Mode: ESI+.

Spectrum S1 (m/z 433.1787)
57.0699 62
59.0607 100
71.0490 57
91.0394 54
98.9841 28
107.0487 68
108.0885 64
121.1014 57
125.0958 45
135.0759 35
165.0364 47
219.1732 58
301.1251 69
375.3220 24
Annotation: Low-mass fragments fit 121.1014 C9H13+, 91.0394 C3H7O3+, 71.0490 C4H7O+, 59.0607 C2H7N2+, 57.0699 C4H9+.

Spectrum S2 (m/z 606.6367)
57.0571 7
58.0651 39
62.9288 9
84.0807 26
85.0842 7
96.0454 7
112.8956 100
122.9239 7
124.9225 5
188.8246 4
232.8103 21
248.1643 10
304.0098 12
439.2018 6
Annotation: Low-mass fragments fit 84.0807 C5H10N+, 58.0651 C3H8N+. Often a marker: 84.0807 (lysine or pipecolate immonium); isomers are possible.

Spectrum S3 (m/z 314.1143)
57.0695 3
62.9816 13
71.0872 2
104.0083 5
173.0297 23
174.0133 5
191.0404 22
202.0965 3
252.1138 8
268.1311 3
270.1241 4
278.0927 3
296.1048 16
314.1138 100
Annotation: Tentative formulas, best first: C11H21N3NaO4S+ 0.12. Mass differences fit 2 H2O to 278.0927, CO2 to 270.1241. Low-mass fragments fit 57.0695 C4H9+.

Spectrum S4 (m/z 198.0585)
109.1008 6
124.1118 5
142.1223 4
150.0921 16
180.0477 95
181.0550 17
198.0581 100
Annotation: Likely formula C9H11NO2S ([M+H]+, ion C9H12NO2S+). (p = 0.82).
Fragment ions: 150.0921 = C9H12NO+ (OS lost); 180.0477 = C9H10NOS+ (H2O lost); 181.0550 = C9H11NOS+•; 198.0581 = precursor

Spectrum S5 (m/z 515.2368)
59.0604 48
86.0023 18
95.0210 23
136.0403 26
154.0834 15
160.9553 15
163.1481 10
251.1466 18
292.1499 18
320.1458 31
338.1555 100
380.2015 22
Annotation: Low-mass fragments fit 163.1481 C12H19+, 59.0604 C2H7N2+.

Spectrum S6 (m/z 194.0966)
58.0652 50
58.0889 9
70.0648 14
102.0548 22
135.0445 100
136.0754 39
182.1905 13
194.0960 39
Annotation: Low-mass fragments fit 102.0548 C4H8NO2+, 70.0648 C4H8N+, 58.0652 C3H8N+.

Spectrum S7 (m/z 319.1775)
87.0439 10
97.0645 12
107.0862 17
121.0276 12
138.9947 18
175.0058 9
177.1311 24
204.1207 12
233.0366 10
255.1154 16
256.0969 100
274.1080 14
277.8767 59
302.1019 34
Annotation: Low-mass fragments fit 107.0862 C8H11+, 87.0439 C4H7O2+.

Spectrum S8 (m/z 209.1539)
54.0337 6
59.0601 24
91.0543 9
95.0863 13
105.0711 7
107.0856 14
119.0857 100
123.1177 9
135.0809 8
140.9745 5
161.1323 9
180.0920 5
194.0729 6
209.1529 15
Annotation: Likely formula C13H20O2 ([M+H]+, ion C13H21O2+). (p = 0.83).
Fragment ions: 91.0543 = C7H7+; 95.0863 = C7H11+; 107.0856 = C8H11+; 119.0857 = C9H11+ (C4H10O2 lost); 123.1177 = C9H15+ (C4H6O2 lost); 135.0809 = C9H11O+ (C4H10O lost); 161.1323 = C12H17+ (CH4O2 lost); 209.1529 = precursor
Ranked candidates for C13H20O2 [M+H]+: CC(=O)C=CC12OC1(C)CCCC2(C)C: 0.36; CC(=O)C=CC1C(C)(C)CCC2OC21C: 0.07; not listed: 0.57

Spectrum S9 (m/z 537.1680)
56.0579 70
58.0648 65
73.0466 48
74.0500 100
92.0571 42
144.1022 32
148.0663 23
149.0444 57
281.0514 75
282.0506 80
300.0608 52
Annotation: Low-mass fragments fit 144.1022 C7H14NO2+, 58.0648 C3H8N+.

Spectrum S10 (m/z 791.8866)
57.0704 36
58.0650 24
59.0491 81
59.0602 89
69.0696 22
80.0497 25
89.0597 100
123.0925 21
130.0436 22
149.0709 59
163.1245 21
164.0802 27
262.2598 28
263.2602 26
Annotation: Low-mass fragments fit 89.0597 C4H9O2+, 80.0497 C5H6N+, 69.0696 C5H9+, 59.0602 C2H7N2+, 59.0491 C3H7O+, 58.0650 C3H8N+, 57.0704 C4H9+. Often a marker: 89.0597 (polyethylene glycol unit); isomers are possible.

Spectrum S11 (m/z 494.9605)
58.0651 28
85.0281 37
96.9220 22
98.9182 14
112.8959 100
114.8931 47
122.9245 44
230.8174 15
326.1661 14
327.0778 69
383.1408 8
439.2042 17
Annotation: Low-mass fragments fit 85.0281 C4H5O2+, 58.0651 C3H8N+.

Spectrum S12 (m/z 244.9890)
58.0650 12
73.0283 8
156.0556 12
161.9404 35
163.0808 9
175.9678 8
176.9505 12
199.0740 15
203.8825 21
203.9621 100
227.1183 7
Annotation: No confident match or formula.

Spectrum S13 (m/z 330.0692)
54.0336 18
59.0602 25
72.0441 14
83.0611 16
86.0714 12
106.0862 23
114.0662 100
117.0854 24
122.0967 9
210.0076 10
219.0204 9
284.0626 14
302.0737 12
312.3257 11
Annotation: Tentative formulas, best first: C11H16N5O3S2+ 0.21. Mass differences fit CO to 302.0737, CH2O2 to 284.0626. Low-mass fragments fit 122.0967 C8H12N+, 114.0662 C4H8N3O+, 106.0862 C4H12NO2+, 86.0714 C3H8N3+, 72.0441 C3H6NO+, 59.0602 C2H7N2+, 54.0336 C3H4N+.

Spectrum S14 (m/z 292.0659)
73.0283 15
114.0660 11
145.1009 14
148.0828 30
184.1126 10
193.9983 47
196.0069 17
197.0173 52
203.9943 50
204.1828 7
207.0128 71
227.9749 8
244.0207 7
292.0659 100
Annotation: Low-mass fragments fit 114.0660 C4H8N3O+, 73.0283 C3H5O2+.

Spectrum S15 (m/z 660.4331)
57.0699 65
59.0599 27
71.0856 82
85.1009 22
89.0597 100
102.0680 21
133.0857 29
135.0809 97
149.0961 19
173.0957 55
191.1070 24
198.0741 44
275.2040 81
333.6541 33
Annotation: Low-mass fragments fit 149.0961 C10H13O+, 135.0809 C9H11O+, 133.0857 C6H13O3+, 89.0597 C4H9O2+, 85.1009 C6H13+, 71.0856 C5H11+, 59.0599 C2H7N2+, 57.0699 C4H9+. Often a marker: 133.0857 (polyethylene glycol unit), 89.0597 (polyethylene glycol unit); isomers are possible.
